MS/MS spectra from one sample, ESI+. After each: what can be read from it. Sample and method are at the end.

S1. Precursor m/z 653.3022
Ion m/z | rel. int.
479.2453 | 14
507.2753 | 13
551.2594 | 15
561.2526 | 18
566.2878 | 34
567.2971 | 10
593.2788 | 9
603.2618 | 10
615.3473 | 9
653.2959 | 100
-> Tentative composition C37H41N4O7+. A better scan would help confirm this. RT 653 s.
Peak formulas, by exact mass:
  653.2959: C37H41N4O7+ precursor
  603.2618: C36H35N4O5+ loss of CH6O2
  593.2788: C35H37N4O5+ loss of C2H4O2
  567.2971: C34H39N4O4+ loss of C3H2O3
  561.2526: C34H33N4O4+ loss of C3H8O3

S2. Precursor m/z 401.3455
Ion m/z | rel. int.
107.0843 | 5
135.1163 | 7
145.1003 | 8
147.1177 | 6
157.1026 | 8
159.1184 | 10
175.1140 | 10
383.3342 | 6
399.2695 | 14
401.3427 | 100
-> Tentative composition C27H45O2+. A better scan would help confirm this. RT 654 s.
Peak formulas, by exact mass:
  401.3427: C27H45O2+ precursor
  383.3342: C27H43O+ loss of H2O
  159.1184: C12H15+
  157.1026: C12H13+
  147.1177: C11H15+
  145.1003: C11H13+
  135.1163: C10H15+
  107.0843: C8H11+
Structure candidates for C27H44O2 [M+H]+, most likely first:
  alfacalcidol, C=C1C(=CC=C2CCCC3(C)C2CCC3C(C)CCCC(C)C)CC(O)CC1O: 14%
  7-Dehydrocholesterol 5,6-oxide, CC(C)CCCC(C)C1CCC2C3=CC4OC45CC(O)CCC5(C)C3CCC21C: 5%
  7-Oxocholesterol, CC(C)CCCC(C)C1CCC2C3C(=O)C=C4CC(O)CCC4(C)C3CCC12C: 4%
  not listed: 77%

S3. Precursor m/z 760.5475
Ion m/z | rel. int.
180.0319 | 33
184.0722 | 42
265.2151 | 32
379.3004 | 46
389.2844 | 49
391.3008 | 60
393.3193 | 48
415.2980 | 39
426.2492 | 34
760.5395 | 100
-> Tentative composition C41H79NO9P+. RT 658 s.
Peak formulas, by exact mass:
  265.2151: C17H29O2+
  184.0722: C5H15NO4P+

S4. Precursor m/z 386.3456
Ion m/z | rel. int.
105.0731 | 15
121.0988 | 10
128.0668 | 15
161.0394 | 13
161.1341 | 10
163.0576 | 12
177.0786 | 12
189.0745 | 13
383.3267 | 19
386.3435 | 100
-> Tentative composition C26H44NO+. A better scan would help confirm this. RT 659 s.

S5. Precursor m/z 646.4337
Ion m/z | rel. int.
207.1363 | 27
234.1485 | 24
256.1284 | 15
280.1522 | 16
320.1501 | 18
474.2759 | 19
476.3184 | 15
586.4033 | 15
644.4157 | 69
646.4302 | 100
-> Tentative composition C35H61NNaO8+. A better scan would help confirm this. RT 666 s.
Peak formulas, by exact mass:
  646.4302: C35H61NNaO8+ precursor
  586.4033: C33H57NNaO6+ loss of C2H4O2

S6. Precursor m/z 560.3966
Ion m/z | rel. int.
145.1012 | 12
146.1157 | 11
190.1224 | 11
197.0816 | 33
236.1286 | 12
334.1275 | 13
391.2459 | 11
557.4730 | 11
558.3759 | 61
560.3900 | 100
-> Tentative composition C31H55NNaO6+. A better scan would help confirm this. RT 671 s.
Peak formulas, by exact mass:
  560.3900: C31H55NNaO6+ precursor
  334.1275: C15H21NNaO6+
  236.1286: C13H18NO3+
  197.0816: C10H13O4+
  146.1157: C7H16NO2+
  145.1012: C11H13+

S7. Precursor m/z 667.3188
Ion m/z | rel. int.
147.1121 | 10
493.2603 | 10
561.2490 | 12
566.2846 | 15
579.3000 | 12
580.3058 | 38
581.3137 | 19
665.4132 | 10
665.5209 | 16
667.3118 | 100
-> Tentative composition C38H43N4O7+. A better scan would help confirm this. RT 674 s.
Peak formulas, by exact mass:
  667.3118: C38H43N4O7+ precursor
  581.3137: C35H41N4O4+ loss of C3H2O3
  561.2490: C34H33N4O4+ loss of C4H10O3
  147.1121: C6H15N2O2+
Structure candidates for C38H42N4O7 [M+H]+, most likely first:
  C=Cc1c(C)c2cc3nc(c4c5nc(cc6[nH]c(cc1[nH]2)c(C)c6CC)C(C)=C5C(=O)OC4(O)C(=O)OCC)C(CCC(=O)OCC)C3C: 28%
  COC(=O)CCC1=C(C)C2=NC1=CC1=NC(=Cc3[nH]c(c(=C(C)O)c3C)=CC3=NC(=C2)C(CCC(=O)OC)=C3C)C(C)=C1CCC(=O)OC: 4%
  CCOC(=O)CC(O)=c1c(C)c2[nH]c1=CC1=NC(=CC3=NC(=CC4=NC(=C2)C(C)=C4CCC(=O)OC)C(CCC(=O)OC)=C3C)C(C)=C1C: 3%
  not listed: 65%

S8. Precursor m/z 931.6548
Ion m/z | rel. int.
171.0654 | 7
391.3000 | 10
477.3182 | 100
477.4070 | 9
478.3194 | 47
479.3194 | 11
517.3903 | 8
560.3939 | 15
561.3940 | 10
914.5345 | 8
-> Tentative composition C52H92NaO12+. Another ion of the same compound would help confirm this. RT 676 s.
Peak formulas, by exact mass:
  171.0654: C8H11O4+

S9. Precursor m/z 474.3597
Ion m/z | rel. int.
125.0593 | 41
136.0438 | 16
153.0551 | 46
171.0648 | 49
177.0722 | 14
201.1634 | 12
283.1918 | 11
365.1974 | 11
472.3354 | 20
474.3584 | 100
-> Tentative composition C29H48NO4+. A better scan would help confirm this. RT 676 s.

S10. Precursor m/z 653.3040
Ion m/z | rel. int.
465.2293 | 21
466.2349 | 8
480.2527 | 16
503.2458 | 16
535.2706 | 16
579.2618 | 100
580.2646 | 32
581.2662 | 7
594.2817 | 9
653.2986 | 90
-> Ion C37H41N4O7+, likely [M+H]+ of C37H40N4O7; structure open. RT 677 s.
Peak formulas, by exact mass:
  653.2986: C37H41N4O7+ precursor
  579.2618: C34H35N4O5+ loss of C3H6O2
Structure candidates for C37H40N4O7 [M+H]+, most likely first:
  C=Cc1c2[nH]c(c1C)C=C1N=C(C(=C(O)C(=O)OC)C3=NC(=CC4=NC(=C2)C(C)=C4CC)C(C)=C3C(=O)OC)C(CCC(=O)OC)C1C: 13%
  not listed: 87%

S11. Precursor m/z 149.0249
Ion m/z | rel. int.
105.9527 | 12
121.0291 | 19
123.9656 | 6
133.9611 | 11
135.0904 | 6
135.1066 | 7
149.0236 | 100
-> Reads as inorganic or metal-containing ion. RT 678 s.

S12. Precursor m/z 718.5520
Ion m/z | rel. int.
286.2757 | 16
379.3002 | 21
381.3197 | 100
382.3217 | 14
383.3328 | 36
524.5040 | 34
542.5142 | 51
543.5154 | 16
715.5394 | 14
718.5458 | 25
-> [M+H]+ of C39H75NO10; a weak lead is CCCCCCCCCCCCCCCC(O)C(COC1OC(C(=O)O)C(O)C(O)C1O)NC(=O)C(O)CCCCCCCCCCCCC or something close to it. A better scan would help confirm this. RT 692 s.
Peak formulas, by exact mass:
  718.5458: C39H76NO10+ precursor
  542.5142: C33H68NO4+ loss of C6H8O6
  524.5040: C33H66NO3+ loss of C6H10O7
  383.3328: C27H43O+
  381.3197: C27H41O+
  379.3002: C27H39O+
  286.2757: C17H36NO2+
Structure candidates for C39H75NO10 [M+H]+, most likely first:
  CCCCCCCCCCCCCCCC(O)C(COC1OC(C(=O)O)C(O)C(O)C1O)NC(=O)C(O)CCCCCCCCCCCCC: 59%
  not listed: 41%

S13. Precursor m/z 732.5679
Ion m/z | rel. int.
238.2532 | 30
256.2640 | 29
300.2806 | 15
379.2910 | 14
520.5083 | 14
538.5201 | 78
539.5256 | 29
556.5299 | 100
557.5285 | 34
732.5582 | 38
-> Tentative composition C40H78NO10+. A better scan would help confirm this. RT 702 s.
Peak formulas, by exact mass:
  732.5582: C40H78NO10+ precursor
  557.5285: C38H69O2+ loss of C2H9NO8
  556.5299: C34H70NO4+ loss of C6H8O6
  538.5201: C34H68NO3+ loss of C6H10O7
  520.5083: C34H66NO2+
  256.2640: C16H34NO+
  238.2532: C16H32N+
Structure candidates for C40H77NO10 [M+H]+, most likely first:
  CCCCCCCCCCCCCCCC(O)C(COC1OC(C(=O)O)C(O)C(O)C1O)NC(=O)C(O)CCCCCCCCCCCCCC (in silico): 10%
  not listed: 90%

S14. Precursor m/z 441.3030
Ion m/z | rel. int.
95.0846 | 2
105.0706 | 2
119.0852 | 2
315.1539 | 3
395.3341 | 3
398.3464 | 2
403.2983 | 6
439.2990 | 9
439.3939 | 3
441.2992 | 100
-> Reads as siloxane background ion. A better scan would help confirm this. RT 704 s.

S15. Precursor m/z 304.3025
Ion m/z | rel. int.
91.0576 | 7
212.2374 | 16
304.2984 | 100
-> [M]+ of C21H38N; a weak lead is Benzododecinium, CCCCCCCCCCCC[N+](C)(C)Cc1ccccc1 or something close to it. A better scan would help confirm this. RT 709 s.
Peak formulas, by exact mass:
  304.2984: C21H38N+ precursor
  212.2374: C14H30N+ loss of C7H8
Structure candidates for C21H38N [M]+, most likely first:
  Benzododecinium, CCCCCCCCCCCC[N+](C)(C)Cc1ccccc1: 58%
  not listed: 42%

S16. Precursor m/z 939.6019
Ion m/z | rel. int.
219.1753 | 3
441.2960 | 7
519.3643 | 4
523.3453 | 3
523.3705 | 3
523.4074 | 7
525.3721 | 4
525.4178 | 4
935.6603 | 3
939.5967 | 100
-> Ion C56H84NaO10+, likely [M+Na]+ of C56H84O10; structure open. A better scan would help confirm this. RT 711 s.
Peak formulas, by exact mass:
  939.5967: C56H84NaO10+ precursor
  523.4074: C33H56NaO3+
  523.3705: C32H52NaO4+
  219.1753: C15H23O+
Structure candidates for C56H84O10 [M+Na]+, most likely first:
  CC(C)(C)c1cc(CCC(=O)OCC(CO)(COC(=O)CCc2cc(C(C)(C)C)c(O)c(C(C)(C)C)c2)COC(=O)CCc2cc(C(C)(C)C)c(O)c(C(C)(C)C)c2)cc(C(C)(C)C)c1O: 31%
  COCC(COC(=O)CCc1cc(C(C)C)c(O)c(C(C)(C)C)c1)(COC(=O)CCc1cc(C(C)(C)C)c(O)c(C(C)(C)C)c1)COC(=O)CCc1cc(C(C)(C)C)c(O)c(C(C)(C)C)c1: 5%
  not listed: 64%

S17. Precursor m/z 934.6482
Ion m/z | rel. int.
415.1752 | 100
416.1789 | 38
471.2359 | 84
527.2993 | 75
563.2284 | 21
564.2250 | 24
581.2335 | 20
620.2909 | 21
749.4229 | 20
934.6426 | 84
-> Ion C56H88NO10+, likely [M+NH4]+ of C56H84O10; structure open. Another ion of the same compound would help confirm this. RT 713 s.
Peak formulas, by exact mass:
  934.6426: C56H88NO10+ precursor
  749.4229: C44H61O10+ loss of C12H27N
  581.2335: C32H37O10+
  527.2993: C31H43O7+
  415.1752: C23H27O7+

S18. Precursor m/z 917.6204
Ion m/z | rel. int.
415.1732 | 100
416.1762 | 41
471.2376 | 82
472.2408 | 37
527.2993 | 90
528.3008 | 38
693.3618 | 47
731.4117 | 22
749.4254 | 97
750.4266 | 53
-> [M+H]+ of C56H84O10; best candidate, uncertain: CC(C)(C)c1cc(CCC(=O)OCC(CO)(COC(=O)CCc2cc(C(C)(C)C)c(O)c(C(C)(C)C)c2)COC(=O)CCc2cc(C(C)(C)C)c(O)c(C(C)(C)C)c2)cc(C(C)(C)C)c1O. RT 714 s.
Peak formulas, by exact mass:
  749.4254: C44H61O10+ loss of C12H24
  731.4117: C44H59O9+ loss of C12H26O
  693.3618: C40H53O10+
  527.2993: C31H43O7+
Structure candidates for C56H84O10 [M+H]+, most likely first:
  CC(C)(C)c1cc(CCC(=O)OCC(CO)(COC(=O)CCc2cc(C(C)(C)C)c(O)c(C(C)(C)C)c2)COC(=O)CCc2cc(C(C)(C)C)c(O)c(C(C)(C)C)c2)cc(C(C)(C)C)c1O: 57%
  not listed: 43%

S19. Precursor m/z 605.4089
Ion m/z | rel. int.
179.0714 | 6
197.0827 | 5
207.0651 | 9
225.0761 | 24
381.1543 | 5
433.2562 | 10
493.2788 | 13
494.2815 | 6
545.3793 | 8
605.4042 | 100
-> Tentative composition C33H58NaO8+. RT 718 s.
Peak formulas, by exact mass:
  605.4042: C33H58NaO8+ precursor
  545.3793: C31H54NaO6+ loss of C2H4O2
  493.2788: C25H42NaO8+ loss of C8H16
  433.2562: C23H38NaO6+ loss of C10H20O2
  381.1543: C17H26NaO8+
  225.0761: C11H13O5+
  197.0827: C10H13O4+
  179.0714: C10H11O3+

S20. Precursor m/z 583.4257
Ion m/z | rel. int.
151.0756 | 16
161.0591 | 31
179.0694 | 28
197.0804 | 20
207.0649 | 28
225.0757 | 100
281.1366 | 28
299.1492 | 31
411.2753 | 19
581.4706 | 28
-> Tentative composition C33H59O8+. Another ion of the same compound would help confirm this. RT 719 s.
Peak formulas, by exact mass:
  411.2753: C23H39O6+ loss of C10H20O2
  299.1492: C15H23O6+
  281.1366: C15H21O5+
  225.0757: C11H13O5+
  207.0649: C11H11O4+
  197.0804: C10H13O4+
  179.0694: C10H11O3+
  161.0591: C10H9O2+
  151.0756: C9H11O2+

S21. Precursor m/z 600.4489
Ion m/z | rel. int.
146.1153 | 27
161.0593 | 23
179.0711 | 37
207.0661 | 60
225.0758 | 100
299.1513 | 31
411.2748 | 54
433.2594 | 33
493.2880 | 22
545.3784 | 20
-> Tentative composition C33H62NO8+. Another ion of the same compound would help confirm this. RT 721 s.
Peak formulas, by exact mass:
  411.2748: C23H39O6+ loss of C10H23NO2
  225.0758: C11H13O5+
  207.0661: C11H11O4+
  179.0711: C10H11O3+
  161.0593: C10H9O2+

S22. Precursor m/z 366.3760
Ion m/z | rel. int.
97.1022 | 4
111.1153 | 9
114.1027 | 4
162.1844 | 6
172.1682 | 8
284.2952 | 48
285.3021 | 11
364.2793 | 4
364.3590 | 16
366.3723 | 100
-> [M+H]+ of C24H47NO; a weak lead is N-cyclohexyloctadecanamide, CCCCCCCCCCCCCCCCCC(=O)NC1CCCCC1 or something close to it. RT 724 s.
Peak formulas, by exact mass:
  366.3723: C24H48NO+ precursor
  284.2952: C18H38NO+ loss of C6H10
  172.1682: C10H22NO+ loss of C14H26
  111.1153: C8H15+
  97.1022: C7H13+
Structure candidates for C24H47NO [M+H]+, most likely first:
  N-cyclohexyloctadecanamide, CCCCCCCCCCCCCCCCCC(=O)NC1CCCCC1: 52%
  not listed: 48%

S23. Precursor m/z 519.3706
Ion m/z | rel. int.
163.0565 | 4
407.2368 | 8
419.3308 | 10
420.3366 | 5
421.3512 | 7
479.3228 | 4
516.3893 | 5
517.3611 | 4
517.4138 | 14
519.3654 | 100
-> Tentative composition C29H52NaO6+. A better scan would help confirm this. RT 729 s.

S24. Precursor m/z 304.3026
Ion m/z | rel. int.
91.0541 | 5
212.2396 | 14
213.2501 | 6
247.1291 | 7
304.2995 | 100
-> Tentative composition C21H38N+. RT 742 s.
Peak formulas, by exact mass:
  304.2995: C21H38N+ precursor
  212.2396: C14H30N+ loss of C7H8
  91.0541: C7H7+

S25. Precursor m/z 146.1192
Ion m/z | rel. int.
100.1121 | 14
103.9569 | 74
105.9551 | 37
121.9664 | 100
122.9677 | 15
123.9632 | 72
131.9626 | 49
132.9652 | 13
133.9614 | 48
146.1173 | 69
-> Reads as inorganic or metal-containing ion. RT 751 s.

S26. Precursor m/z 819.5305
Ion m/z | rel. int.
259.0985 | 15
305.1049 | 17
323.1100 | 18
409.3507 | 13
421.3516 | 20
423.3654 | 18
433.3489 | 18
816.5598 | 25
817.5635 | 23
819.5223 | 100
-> Tentative composition C44H76NaO12+. A better scan would help confirm this. RT 752 s.
Peak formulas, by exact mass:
  819.5223: C44H76NaO12+ precursor
  423.3654: C30H47O+
  409.3507: C29H45O+
  259.0985: C15H15O4+

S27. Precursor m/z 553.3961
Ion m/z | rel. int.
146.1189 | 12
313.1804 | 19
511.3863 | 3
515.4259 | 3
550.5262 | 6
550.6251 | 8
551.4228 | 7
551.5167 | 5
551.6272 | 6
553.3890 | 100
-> Tentative composition C30H58NaO5S+. A better scan would help confirm this. RT 757 s.

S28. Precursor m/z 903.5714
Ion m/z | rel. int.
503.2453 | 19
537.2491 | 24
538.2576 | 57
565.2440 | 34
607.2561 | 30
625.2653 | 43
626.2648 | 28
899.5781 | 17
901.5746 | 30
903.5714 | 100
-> [M+H]+ of C55H74N4O7; a weak lead is C=Cc1c(C)c2cc3nc(c4c5nc(cc6[nH]c(cc1[nH]2)c(C)c6CC)C(C)=C5C(=O)OC4(O)C(=O)OC)C(CCC(=O)OCC=C(C)CCCC(C)CCCC(C)CCCC(C)C)C3C or something close to it. A better scan would help confirm this. RT 758 s.
Peak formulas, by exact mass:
  903.5714: C55H75N4O7+ precursor
  625.2653: C35H37N4O7+
  607.2561: C35H35N4O6+
  565.2440: C33H33N4O5+
  537.2491: C32H33N4O4+
Structure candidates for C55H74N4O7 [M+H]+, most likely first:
  C=Cc1c(C)c2cc3nc(c4c5nc(cc6[nH]c(cc1[nH]2)c(C)c6CC)C(C)=C5C(=O)OC4(O)C(=O)OC)C(CCC(=O)OCC=C(C)CCCC(C)CCCC(C)CCCC(C)C)C3C: 50%
  not listed: 50%

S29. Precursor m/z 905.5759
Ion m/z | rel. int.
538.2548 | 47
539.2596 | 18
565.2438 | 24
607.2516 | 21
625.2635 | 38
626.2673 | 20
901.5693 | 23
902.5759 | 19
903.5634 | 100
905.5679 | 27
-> Tentative composition C55H75N4O7+. The selected precursor is its M+2 isotope peak. RT 765 s.

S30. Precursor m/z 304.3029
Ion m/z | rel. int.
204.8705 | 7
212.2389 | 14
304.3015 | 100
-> Tentative composition C21H38N+. A better scan would help confirm this. RT 774 s.
Peak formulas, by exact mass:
  304.3015: C21H38N+ precursor
  212.2389: C14H30N+ loss of C7H8

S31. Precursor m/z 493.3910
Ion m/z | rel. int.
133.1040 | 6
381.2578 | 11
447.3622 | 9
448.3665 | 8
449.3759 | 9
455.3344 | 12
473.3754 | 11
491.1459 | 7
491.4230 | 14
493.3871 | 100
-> Tentative composition C28H54NaO5+. A better scan would help confirm this. RT 782 s.

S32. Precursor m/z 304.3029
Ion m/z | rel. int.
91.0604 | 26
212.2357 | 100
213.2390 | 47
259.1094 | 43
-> [M]+ of C21H38N; a weak lead is Benzododecinium, CCCCCCCCCCCC[N+](C)(C)Cc1ccccc1 or something close to it. RT 803 s.

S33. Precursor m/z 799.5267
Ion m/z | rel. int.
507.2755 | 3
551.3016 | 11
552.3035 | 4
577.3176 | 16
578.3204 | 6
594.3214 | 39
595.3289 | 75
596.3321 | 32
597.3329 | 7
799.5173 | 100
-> Tentative composition C51H67N4O4+. RT 804 s.
Peak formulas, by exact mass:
  799.5173: C51H67N4O4+ precursor
  577.3176: C36H41N4O3+
Structure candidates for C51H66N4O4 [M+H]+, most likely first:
  CCCC1=C(C)C2=NC1=CC1=C(CC)C3=C(O)CC(=C4NC(=C(C)C5=NC(=C2)C(C(C)O)=C5C)C(C)C4CCC(=O)OCC=C(C)CCC=C(C)CCC=C(C)C)C3=N1: 33%
  CCC1=C2C=C3N=C(C=C4N=C(C=C5NC(=C6CC(O)=C1C6=N2)C(CCC(=O)OCC=C(C)CCC=C(C)CCC=C(C)C)C5C)C(C)=C4C(C)O)C(C)=C3CC(C)C: 17%
  CC(C)=CCCC(C)=CCCC(C)=CCOC(=O)CCC1C2=C3CC(O)=C4C3=NC(=C4C)C=C3N=C(C=C4N=C(C(C)=C4C(C)O)C(C)=C(N2)C1C)C(C)=C3CC(C)C: 10%
  not listed: 40%

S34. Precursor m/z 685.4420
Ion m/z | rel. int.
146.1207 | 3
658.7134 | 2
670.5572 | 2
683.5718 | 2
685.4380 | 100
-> The ion is C42H63NaO4P+. Another ion of the same compound would help confirm this. RT 840 s.

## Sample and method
Source: Cyanobacteria
Instrument: maXis
Preparation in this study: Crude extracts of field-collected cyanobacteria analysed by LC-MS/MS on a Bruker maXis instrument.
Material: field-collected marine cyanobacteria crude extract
Method: maXis LC-MS/MS
Study: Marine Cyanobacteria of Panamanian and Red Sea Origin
